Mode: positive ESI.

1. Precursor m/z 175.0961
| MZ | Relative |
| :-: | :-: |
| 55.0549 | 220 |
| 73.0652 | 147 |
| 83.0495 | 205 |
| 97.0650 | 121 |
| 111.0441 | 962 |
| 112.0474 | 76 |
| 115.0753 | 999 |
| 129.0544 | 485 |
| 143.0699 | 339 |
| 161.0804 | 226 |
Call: Likely Dimethyl adipate, COC(=O)CCCCC(=O)OC (C8H14O4, [M+H]+). Class: Fatty Acyls. Retention 192 s.
Candidates for C8H14O4 [M+H]+, with the chance of each: Dimethyl adipate, COC(=O)CCCCC(=O)OC 0.77; other 0.23
Peak formulas, by exact mass: 55.0549 C4H7+ (loss of C4H8O4); 73.0652 C4H9O+ (loss of C4H6O3); 83.0495 C5H7O+ (loss of C3H8O3); 97.0650 C6H9O+ (loss of C2H6O3); 111.0441 C6H7O2+ (loss of C2H8O2); 115.0753 C6H11O2+ (*CCCCC(=O)OC); 129.0544 C6H9O3+ (loss of C2H6O); 143.0699 C7H11O3+ (loss of CH4O); 161.0804 C7H13O4+ (loss of CH2)

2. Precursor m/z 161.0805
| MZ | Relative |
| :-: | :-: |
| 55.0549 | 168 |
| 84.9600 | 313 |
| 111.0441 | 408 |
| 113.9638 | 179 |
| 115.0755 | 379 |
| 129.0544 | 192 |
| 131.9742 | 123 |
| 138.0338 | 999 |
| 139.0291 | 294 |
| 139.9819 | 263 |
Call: The ion is C7H13O4+. May be an in-source fragment. Much of the strong signal is not assigned to this ion. Retention 192 s.

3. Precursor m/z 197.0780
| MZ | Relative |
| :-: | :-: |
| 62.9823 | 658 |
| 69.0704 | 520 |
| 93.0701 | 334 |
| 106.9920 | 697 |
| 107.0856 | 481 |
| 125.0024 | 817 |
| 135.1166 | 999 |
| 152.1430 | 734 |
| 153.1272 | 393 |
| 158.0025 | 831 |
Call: Ion formula probably C8H14NaO4+. Much of the strong signal is not assigned to this ion. Retention 193 s.

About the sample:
Sample origin: Homo sapiens
MS platform: Q Exactive
Material: blood plasma
Dataset: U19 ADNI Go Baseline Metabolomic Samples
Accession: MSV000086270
